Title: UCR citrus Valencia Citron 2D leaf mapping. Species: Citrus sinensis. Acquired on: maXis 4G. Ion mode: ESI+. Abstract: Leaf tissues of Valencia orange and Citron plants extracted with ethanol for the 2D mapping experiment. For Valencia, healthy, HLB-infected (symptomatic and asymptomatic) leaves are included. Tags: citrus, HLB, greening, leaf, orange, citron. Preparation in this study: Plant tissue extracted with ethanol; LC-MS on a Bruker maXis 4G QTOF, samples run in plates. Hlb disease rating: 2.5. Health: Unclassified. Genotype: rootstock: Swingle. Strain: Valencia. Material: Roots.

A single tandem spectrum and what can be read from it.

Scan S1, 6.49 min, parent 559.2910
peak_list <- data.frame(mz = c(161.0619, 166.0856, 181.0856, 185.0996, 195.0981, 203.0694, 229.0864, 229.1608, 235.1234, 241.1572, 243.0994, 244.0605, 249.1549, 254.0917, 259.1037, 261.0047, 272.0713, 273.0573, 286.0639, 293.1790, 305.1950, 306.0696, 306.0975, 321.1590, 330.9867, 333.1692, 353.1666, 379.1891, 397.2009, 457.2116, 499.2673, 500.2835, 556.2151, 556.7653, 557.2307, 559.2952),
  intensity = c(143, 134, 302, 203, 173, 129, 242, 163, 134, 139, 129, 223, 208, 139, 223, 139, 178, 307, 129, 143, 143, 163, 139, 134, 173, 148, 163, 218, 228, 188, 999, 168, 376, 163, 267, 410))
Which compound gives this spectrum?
Ion formula probably C31H43O9+. This scan alone may not settle the call.
